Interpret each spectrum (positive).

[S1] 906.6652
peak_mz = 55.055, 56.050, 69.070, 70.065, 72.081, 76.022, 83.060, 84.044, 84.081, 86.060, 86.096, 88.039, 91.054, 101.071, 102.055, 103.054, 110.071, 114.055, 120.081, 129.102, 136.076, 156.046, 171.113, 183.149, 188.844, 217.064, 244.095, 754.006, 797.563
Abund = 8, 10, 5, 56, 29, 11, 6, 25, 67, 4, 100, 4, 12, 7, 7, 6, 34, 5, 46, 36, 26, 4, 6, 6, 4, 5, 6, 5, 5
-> Low-mass fragments fit 171.113 C8H15N2O2+, 136.076 C8H10NO+, 129.102 C6H13N2O+, 120.081 C8H10N+, 110.071 C5H8N3+, 103.054 C8H7+, 102.055 C4H8NO2+, 101.071 C4H9N2O+, 91.054 C7H7+, 86.096 C5H12N+, 84.081 C5H10N+, 84.044 C4H6NO+, 83.060 C4H7N2+, 72.081 C4H10N+, 70.065 C4H8N+, 69.070 C5H9+, 56.050 C3H6N+, 55.055 C4H7+. Commonly read as 136.076 (tyrosine immonium), 120.081 (phenylalanine immonium), 110.071 (histidine immonium), though other structures fit. No confident formula. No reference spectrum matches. Retention 332 s.

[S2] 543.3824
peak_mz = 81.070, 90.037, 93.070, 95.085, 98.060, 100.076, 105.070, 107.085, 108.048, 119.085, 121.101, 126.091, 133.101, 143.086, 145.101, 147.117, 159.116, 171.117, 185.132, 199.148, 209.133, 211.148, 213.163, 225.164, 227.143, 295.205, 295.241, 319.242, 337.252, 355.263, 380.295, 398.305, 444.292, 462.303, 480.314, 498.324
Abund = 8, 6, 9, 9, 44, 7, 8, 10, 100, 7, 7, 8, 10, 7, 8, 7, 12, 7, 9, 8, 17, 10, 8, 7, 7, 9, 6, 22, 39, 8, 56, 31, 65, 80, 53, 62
label = C6H9+, C3H8NS+, C7H9+, C7H11+, C5H8NO+, C5H10NO+, C8H9+, C8H11+, C3H10NOS+, C9H11+, C9H13+, C7H12NO+, C10H13+, C11H11+, C11H13+, C11H15+, C12H15+, C13H15+, C14H17+, C15H19+, -, C16H19+, C16H21+, C17H21+, C16H19O+, -, C22H31+, C16H35N2O2S+, C16H37N2O3S+, -, C26H38NO+, C26H40NO2+, C27H42NO2S+ (C2H13NO3 lost), C27H44NO3S+ (C2H11NO2 lost), C27H46NO4S+ (C2H9NO lost), C27H48NO5S+ (C2H7N lost)
-> C29H55N2O5S+; most likely C29H51NO5S as [M+NH4]+. No structure assigned. Class: Steroids and steroid derivatives. Retention 332 s.

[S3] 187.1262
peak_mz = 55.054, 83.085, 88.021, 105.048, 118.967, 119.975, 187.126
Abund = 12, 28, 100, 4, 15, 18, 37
label = C4H7+, C6H11+ (*C1CCCCC1), C3H6NS+ (C6H13N lost), C3H9N2S+ (C6H10 lost), -, -, C9H19N2S+ precursor
-> Likely 3-cyclohexyl-1,1-dimethylthiourea, CN(C)C(=S)NC1CCCCC1 (C9H18N2S, [M+H]+). Class: Thioureas. Retention 332 s.
Possible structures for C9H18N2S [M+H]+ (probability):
- 74% 3-cyclohexyl-1,1-dimethylthiourea, CN(C)C(=S)NC1CCCCC1
- 26% not listed

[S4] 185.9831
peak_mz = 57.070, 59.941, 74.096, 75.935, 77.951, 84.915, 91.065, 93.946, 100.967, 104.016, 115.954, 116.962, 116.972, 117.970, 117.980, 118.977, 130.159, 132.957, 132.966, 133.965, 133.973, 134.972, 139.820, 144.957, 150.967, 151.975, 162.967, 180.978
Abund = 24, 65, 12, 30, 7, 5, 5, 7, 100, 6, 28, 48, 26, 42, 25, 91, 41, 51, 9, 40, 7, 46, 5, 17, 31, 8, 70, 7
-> Likely inorganic or metal-containing ion. Retention 334 s.

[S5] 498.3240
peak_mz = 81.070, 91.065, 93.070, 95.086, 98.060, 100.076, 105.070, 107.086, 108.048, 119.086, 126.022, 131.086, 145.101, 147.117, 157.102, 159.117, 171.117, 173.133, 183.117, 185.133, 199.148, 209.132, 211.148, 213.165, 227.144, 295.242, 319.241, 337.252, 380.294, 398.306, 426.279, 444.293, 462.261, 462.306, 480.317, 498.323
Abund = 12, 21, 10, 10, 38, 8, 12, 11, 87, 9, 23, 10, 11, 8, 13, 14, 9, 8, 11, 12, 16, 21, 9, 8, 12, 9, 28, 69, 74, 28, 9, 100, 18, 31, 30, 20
label = C6H9+, -, C7H9+, C7H11+, C5H8NO+, C5H10NO+, C8H9+, C8H11+, C3H10NOS+, C9H11+, C2H8NO3S+, C10H11+, C11H13+, C11H15+, C12H13+, C12H15+, C13H15+, C13H17+, C14H15+, C14H17+, C15H19+, C16H17+, C16H19+, C16H21+, C16H19O+, -, -, C24H33O+, C26H38NO+, C26H40NO2+, -, C27H42NO2S+ (3 H2O lost), -, -, -, C27H48NO5S+ precursor
-> Tentatively CC(CCC(=O)NCCS(C)=O)C1CCC2C3C(O)CC4CC(O)CCC4(C)C3CC(O)C12C (C27H47NO5S, [M+H]+). Class: Steroids and steroid derivatives. Retention 335 s.
Possible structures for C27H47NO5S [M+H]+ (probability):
- 58% CC(CCC(=O)NCCS(C)=O)C1CCC2C3C(O)CC4CC(O)CCC4(C)C3CC(O)C12C
- 42% not listed

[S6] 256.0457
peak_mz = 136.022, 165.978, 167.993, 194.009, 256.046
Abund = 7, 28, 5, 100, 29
label = C7H6NS+ (*c1nc2ccccc2s1), C7H4NS2+ (*Sc1nc2ccccc2s1), C7H6NS2+ (*Sc1nc2ccccc2s1), C9H8NS2+ (*CCSc1nc2ccccc2s1), C11H14NO2S2+ precursor
-> Likely 2-[2-(1,3-benzothiazol-2-ylsulfanyl)ethoxy]ethanol, OCCOCCSc1nc2ccccc2s1 (C11H13NO2S2, [M+H]+). Class: Benzothiazoles. Retention 336 s.
Possible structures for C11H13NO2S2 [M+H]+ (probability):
- 79% 2-[2-(1,3-benzothiazol-2-ylsulfanyl)ethoxy]ethanol, OCCOCCSc1nc2ccccc2s1
- 21% not listed

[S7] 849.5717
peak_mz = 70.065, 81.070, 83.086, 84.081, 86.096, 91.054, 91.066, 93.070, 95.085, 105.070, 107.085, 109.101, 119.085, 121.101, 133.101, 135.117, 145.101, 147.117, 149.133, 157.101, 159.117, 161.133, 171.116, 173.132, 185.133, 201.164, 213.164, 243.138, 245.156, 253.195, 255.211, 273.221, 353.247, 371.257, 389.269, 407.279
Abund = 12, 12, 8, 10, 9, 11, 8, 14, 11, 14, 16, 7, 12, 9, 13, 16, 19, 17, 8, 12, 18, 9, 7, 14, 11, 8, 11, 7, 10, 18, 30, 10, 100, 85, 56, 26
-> Low-mass fragments fit 173.132 C13H17+, 161.133 C12H17+, 159.117 C12H15+, 157.101 C12H13+, 149.133 C11H17+, 147.117 C11H15+, 145.101 C11H13+, 135.117 C10H15+, 133.101 C10H13+, 121.101 C9H13+, 119.085 C9H11+, 109.101 C8H13+, 107.085 C8H11+, 105.070 C8H9+, 95.085 C7H11+, 93.070 C7H9+, 91.054 C7H7+, 86.096 C5H12N+, 84.081 C5H10N+, 83.086 C6H11+, 81.070 C6H9+, 70.065 C4H8N+. No confident formula. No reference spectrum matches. Retention 337 s.

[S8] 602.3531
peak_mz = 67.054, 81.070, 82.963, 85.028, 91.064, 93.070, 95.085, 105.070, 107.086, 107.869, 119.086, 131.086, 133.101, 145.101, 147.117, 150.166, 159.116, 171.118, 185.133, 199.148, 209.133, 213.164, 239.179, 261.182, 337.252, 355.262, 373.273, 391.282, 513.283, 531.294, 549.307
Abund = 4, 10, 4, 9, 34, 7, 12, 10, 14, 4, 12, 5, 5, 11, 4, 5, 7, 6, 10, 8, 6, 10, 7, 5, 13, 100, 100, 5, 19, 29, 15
label = C5H7+, C6H9+, -, C4H5O2+, -, -, C7H11+, C8H9+, C8H11+, -, C9H11+, C10H11+, C10H13+, C11H13+, C11H15+, -, C12H15+, C13H15+, C14H17+, C15H19+, C16H17+, C16H21+, C18H23+, -, -, -, C24H37O3+, -, C30H41O7+ (H11NO4 lost), C30H43O8+ (H9NO3 lost), C30H45O9+ (2 H2O + NH3 lost)
-> The ion is C30H52NO11+. Class: Steroids and steroid derivatives. Retention 338 s.

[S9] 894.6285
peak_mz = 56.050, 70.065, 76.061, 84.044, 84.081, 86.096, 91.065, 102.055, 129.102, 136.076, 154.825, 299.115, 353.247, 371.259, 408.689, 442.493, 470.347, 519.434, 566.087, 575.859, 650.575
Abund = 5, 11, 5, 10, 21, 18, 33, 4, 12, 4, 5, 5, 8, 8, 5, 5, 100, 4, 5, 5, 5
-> Low-mass fragments fit 129.102 C6H13N2O+, 86.096 C5H12N+, 84.081 C5H10N+, 84.044 C4H6NO+, 70.065 C4H8N+, 56.050 C3H6N+. Commonly read as 86.096 (leucine or isoleucine immonium), 84.081 (lysine or pipecolate immonium), though other structures fit. No confident formula. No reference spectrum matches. Retention 338 s.

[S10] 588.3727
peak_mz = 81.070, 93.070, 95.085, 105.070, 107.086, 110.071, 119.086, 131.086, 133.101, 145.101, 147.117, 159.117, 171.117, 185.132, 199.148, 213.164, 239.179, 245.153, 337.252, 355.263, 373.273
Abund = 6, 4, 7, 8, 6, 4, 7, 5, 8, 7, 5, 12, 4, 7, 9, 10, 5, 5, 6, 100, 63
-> The ion is C30H54NO10+. Much of the strong signal is not assigned to this ion. Retention 339 s.

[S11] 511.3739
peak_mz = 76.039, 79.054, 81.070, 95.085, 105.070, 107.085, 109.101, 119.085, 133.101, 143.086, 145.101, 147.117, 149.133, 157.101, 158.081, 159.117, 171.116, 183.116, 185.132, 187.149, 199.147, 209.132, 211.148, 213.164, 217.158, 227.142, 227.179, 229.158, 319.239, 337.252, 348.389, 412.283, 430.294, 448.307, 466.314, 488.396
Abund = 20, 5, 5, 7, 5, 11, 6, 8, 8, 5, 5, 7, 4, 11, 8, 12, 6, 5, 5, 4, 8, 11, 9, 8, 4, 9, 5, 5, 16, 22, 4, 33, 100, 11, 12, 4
label = C2H6NO2+, C6H7+, C6H9+, C7H11+, C8H9+, C8H11+, C8H13+, C9H11+, C10H13+, C11H11+, C11H13+, C11H15+, C11H17+, C12H13+, C7H12NO3+, C12H15+, C13H15+, C14H15+, C14H17+, C14H19+, -, C16H17+, C16H19+, C16H21+, C15H21O+, C16H19O+, C17H23+, C16H21O+, C19H31N2O2+, -, -, C26H38NO3+ (C2H13NO3 lost), C26H40NO4+ (C2H11NO2 lost), C26H42NO5+ (C2H9NO lost), -, -
-> C28H51N2O6+; most likely C28H47NO6 as [M+NH4]+. No structure assigned. Class: Steroids and steroid derivatives. Retention 340 s.
Possible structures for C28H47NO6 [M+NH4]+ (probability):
- 9% CC(CCC(=O)NCCCC(=O)O)C1CCC2C3C(O)CC4CC(O)CCC4(C)C3CC(O)C12C (in silico)
- 8% CCOC(=O)CNC(=O)CCC(C)C1CCC2C3C(O)CC4CC(O)CCC4(C)C3CC(O)C12C
- 3% CCC1C(O)C2C3CCC(C(C)CCC(=O)NCC(=O)O)C3(C)CC(O)C2C2(C)CCC(O)CC12
- 80% not listed

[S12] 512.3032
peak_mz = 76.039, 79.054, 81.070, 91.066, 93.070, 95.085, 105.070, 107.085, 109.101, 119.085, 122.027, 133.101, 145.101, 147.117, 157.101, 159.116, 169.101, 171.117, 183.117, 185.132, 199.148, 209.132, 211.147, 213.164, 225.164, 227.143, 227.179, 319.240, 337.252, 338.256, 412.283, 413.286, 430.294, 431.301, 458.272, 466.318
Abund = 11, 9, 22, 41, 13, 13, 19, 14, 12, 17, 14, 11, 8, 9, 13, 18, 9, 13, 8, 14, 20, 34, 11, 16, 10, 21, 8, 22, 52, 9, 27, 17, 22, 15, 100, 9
label = C2H6NO2+, C6H7+, C6H9+, -, -, C7H11+, C8H9+, C8H11+, C8H13+, C9H11+, C3H8NO2S+, C10H13+, C11H13+, C11H15+, C12H13+, C12H15+, C13H13+, C13H15+, C14H15+, C14H17+, C15H19+, C16H17+, C16H19+, C16H21+, C17H21+, C16H19O+, C17H23+, -, C24H33O+, -, C26H38NO3+, -, C26H40NO4+ (CH6O2S lost), C26H41NO4+•, C27H40NO3S+ (3 H2O lost), C26H44NO6+ (CH2S lost)
-> [M+H]+ of C27H45NO6S; probably Cys-CA, CC(CCC(=O)NC(CS)C(=O)O)C1CCC2C3C(O)CC4CC(O)CCC4(C)C3CC(O)C12C or a near isomer. Class: Steroids and steroid derivatives. Retention 341 s.
Possible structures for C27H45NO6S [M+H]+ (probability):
- 30% Cys-CA, CC(CCC(=O)NC(CS)C(=O)O)C1CCC2C3C(O)CC4CC(O)CCC4(C)C3CC(O)C12C
- 70% not listed

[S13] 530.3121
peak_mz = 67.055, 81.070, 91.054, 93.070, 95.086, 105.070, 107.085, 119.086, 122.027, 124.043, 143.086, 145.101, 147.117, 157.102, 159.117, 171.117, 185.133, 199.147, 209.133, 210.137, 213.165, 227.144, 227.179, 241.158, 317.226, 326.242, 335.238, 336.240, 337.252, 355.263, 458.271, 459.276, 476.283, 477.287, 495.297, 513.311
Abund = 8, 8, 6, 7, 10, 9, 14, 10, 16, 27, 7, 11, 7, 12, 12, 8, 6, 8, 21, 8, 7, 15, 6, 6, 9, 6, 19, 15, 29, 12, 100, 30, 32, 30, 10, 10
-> Low-mass fragments fit 171.117 C13H15+, 159.117 C12H15+, 147.117 C11H15+, 145.101 C11H13+, 143.086 C11H11+, 119.086 C9H11+, 107.085 C8H11+, 105.070 C8H9+, 95.086 C7H11+, 93.070 C7H9+, 91.054 C7H7+, 81.070 C6H9+, 67.055 C5H7+. No confident formula. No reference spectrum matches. Retention 342 s.

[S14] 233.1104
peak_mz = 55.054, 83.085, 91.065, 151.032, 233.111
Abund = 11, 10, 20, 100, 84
label = C4H7+, C6H11+, -, C7H7N2S+ (C6H10 lost), C13H17N2S+ precursor
-> C13H17N2S+; most likely C13H16N2S as [M+H]+. No structure assigned. Retention 342 s.

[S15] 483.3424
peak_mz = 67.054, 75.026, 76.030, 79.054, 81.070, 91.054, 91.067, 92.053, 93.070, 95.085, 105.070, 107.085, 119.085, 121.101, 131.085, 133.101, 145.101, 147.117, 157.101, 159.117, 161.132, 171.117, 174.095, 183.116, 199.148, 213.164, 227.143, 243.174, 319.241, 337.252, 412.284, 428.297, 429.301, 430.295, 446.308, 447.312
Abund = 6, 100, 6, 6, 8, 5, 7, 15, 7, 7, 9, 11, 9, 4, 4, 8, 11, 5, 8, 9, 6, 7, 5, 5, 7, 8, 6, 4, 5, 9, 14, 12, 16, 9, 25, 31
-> Best ion formula, uncertain: C26H47N2O6+. Much of the strong signal is not assigned to this ion. Retention 343 s.

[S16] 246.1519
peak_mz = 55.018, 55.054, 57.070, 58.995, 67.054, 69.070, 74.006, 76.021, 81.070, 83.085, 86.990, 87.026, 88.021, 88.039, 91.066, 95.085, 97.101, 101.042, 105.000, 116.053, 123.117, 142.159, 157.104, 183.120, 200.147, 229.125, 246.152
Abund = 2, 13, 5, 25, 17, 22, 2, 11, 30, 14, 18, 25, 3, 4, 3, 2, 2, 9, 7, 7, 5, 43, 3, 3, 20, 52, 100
label = C3H3O+, C4H7+, C4H9+ (*CCCC), C2H3S+, C5H7+, C5H9+, C2H4NS+, C2H6NS+, C6H9+, C6H11+, C3H3OS+, C4H7S+, C3H6NS+, C3H6NO2+, -, C7H11+, C7H13+, C5H9S+, C3H5O2S+, C5H10NS+, C9H15+, C9H20N+, C9H17S+ (C3H7NO2 lost), C11H19S+ (CH5NO2 lost), C11H22NS+ (CH2O2 lost), C12H21O2S+ (NH3 lost), C12H24NO2S+ precursor
-> Likely 2-octyl-1,3-thiazolidine-4-carboxylic acid, CCCCCCCCC1NC(C(=O)O)CS1 (C12H23NO2S, [M+H]+). Class: Carboxylic acids and derivatives. Retention 344 s.
Possible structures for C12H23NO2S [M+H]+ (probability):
- 70% 2-octyl-1,3-thiazolidine-4-carboxylic acid, CCCCCCCCC1NC(C(=O)O)CS1
- 30% not listed

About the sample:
Organism or sample type: Mus musculus
MS platform: Q Exactive
Genotype: Baat knockout
Extract: 70% methanol
Material: ileum
Data set: BAAT knockout mouse metabolome
